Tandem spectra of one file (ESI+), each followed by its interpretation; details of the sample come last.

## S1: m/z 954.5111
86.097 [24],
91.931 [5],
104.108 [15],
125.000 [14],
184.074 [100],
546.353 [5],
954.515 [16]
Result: By mass alone: 104.108 C5H14NO+, 86.097 C5H12N+. RT = 5.0 min

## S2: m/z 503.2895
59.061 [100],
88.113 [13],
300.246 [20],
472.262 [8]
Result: Ion formula C24H49KO6P+; adduct and structure open. This ion alone may not settle the call. Much of the strong signal is not assigned to this ion. RT = 4.3 min

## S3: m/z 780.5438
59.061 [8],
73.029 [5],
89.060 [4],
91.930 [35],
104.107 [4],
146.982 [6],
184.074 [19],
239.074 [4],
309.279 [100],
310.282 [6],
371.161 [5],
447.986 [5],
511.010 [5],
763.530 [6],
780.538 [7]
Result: Best ion formula, uncertain: C40H78NO13+. RT = 5.0 min.
Structure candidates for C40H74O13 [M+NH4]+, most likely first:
- CCCCCCCCC=CCCCCCCCC(=O)OCCOCCOCCOCCOCCOCCOCCOCCOC(=O)CCCCC(=O)O (in silico) 0.16
- other 0.84
Peak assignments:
- 73.029 C3H5O2+
- 89.060 C4H9O2+
- 309.279 C20H37O2+
- 763.530 C40H75O13+ (NH3 lost)

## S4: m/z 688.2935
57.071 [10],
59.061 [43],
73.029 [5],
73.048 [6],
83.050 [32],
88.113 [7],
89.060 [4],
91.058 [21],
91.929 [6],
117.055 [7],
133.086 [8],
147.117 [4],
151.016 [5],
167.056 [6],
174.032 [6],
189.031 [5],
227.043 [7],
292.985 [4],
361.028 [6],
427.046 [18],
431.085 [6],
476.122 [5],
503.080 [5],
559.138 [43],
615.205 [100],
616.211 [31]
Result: By mass alone: 117.055 C5H9O3+, 88.113 C5H14N+, 73.029 C3H5O2+, 59.061 C2H7N2+, 57.071 C4H9+. RT = 4.3 min

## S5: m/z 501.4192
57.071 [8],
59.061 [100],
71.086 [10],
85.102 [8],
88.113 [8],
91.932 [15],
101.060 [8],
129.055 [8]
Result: By mass alone: 88.113 C5H14N+, 85.102 C6H13+, 71.086 C5H11+, 59.061 C2H7N2+, 57.071 C4H9+. RT = 7.5 min

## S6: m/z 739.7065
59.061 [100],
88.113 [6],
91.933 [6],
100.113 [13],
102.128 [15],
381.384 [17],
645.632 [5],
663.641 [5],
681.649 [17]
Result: By mass alone: 102.128 C6H16N+, 100.113 C6H14N+, 88.113 C5H14N+, 59.061 C2H7N2+. Formula candidates: C49H91N2O2+ (score 0.28, explains 83%). RT = 6.1 min

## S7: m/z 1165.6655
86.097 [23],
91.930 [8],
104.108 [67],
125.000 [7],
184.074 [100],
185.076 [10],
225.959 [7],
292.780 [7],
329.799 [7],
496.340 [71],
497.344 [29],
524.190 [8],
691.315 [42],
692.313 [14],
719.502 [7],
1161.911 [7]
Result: By mass alone: 104.108 C5H14NO+, 86.097 C5H12N+. RT = 4.4 min

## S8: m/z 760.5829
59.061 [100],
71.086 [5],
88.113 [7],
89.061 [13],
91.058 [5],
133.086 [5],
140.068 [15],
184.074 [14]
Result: By mass alone: 89.061 C4H9O2+, 88.113 C5H14N+, 59.061 C2H7N2+. RT = 4.6 min

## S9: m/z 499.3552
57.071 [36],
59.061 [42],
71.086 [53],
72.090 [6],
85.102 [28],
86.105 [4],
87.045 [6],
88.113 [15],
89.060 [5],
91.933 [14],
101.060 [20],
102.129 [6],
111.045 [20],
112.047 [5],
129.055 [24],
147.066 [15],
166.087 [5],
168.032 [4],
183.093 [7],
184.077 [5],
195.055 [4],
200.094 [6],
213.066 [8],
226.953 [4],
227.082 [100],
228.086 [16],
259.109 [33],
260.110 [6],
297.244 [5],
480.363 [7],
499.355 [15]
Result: By mass alone: 102.129 C6H16N+, 89.060 C4H9O2+, 88.113 C5H14N+, 87.045 C4H7O2+, 85.102 C6H13+, 71.086 C5H11+, 59.061 C2H7N2+, 57.071 C4H9+. Formula candidates: C30H47N2O4+ (score 0.14, explains 88%); C27H51N2O4S+ (score 0.12, explains 93%). RT = 7.6 min

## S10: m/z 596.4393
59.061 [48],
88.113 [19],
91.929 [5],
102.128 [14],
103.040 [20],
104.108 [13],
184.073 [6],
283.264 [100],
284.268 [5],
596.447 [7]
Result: By mass alone: 104.108 C5H14NO+, 103.040 C4H7O3+, 102.128 C6H16N+, 88.113 C5H14N+, 59.061 C2H7N2+. Formula candidates: C31H58N5O6+ (score 0.14, explains 75%). RT = 5.6 min

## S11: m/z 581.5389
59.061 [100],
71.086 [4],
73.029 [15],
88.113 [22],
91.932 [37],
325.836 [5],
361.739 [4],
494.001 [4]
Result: By mass alone: 88.113 C5H14N+, 73.029 C3H5O2+, 59.061 C2H7N2+. RT = 6.3 min

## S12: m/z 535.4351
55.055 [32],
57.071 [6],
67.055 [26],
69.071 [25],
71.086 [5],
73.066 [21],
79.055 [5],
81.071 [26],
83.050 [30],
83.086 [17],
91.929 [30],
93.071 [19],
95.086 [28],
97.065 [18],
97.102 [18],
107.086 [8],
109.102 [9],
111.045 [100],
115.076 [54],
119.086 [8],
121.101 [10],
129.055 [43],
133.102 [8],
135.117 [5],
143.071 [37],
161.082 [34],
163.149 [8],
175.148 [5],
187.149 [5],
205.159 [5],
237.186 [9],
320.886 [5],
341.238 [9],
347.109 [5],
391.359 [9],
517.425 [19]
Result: Neutral losses: H2O to 517.425. Formula candidates: C33H59O5+ (score 0.89, explains 95%). The first would be C33H58O5 as [M+H]+. If C33H59O5+: peaks explained: 517.425 C33H57O4+, 391.359 C26H47O2+, 237.186 C15H25O2+, 205.159 C14H21O+, 187.149 C14H19+, 175.148 C13H19+, 163.149 C12H19+, 161.082 C7H13O4+, 143.071 C7H11O3+, 135.117 C10H15+, 133.102 C10H13+, 129.055 C6H9O3+, 121.101 C9H13+, 119.086 C9H11+, 115.076 C6H11O2+, 111.045 C6H7O2+, 109.102 C8H13+, 107.086 C8H11+, 97.102 C7H13+, 97.065 C6H9O+, 95.086 C7H11+, 93.071 C7H9+, 83.086 C6H11+, 83.050 C5H7O+, 81.071 C6H9+, 79.055 C6H7+, 73.066 C4H9O+, 71.086 C5H11+, 69.071 C5H9+, 67.055 C5H7+, 57.071 C4H9+, 55.055 C4H7+. RT = 6.7 min

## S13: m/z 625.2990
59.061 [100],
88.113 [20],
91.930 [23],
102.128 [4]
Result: By mass alone: 88.113 C5H14N+, 59.061 C2H7N2+. RT = 4.5 min

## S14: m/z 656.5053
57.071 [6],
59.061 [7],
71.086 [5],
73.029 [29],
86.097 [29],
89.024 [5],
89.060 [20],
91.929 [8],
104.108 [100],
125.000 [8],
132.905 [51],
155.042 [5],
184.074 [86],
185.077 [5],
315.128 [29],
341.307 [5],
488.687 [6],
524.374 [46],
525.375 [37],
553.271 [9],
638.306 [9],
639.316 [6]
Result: By mass alone: 104.108 C5H14NO+, 89.060 C4H9O2+, 89.024 C3H5O3+, 86.097 C5H12N+, 73.029 C3H5O2+, 71.086 C5H11+, 59.061 C2H7N2+, 57.071 C4H9+. RT = 4.9 min

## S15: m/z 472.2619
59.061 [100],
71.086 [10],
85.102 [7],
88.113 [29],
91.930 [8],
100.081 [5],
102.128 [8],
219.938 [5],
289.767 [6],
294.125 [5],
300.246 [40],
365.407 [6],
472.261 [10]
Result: By mass alone: 102.128 C6H16N+, 88.113 C5H14N+, 85.102 C6H13+, 71.086 C5H11+, 59.061 C2H7N2+. RT = 4.5 min

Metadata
Sample origin: Homo sapiens
MS platform: Q-Exactive
Preparation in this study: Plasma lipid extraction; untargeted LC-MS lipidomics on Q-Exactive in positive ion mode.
Method: positive mode LC-MS, Q-Exactive
Material: plasma
Clinical group: normal control
Data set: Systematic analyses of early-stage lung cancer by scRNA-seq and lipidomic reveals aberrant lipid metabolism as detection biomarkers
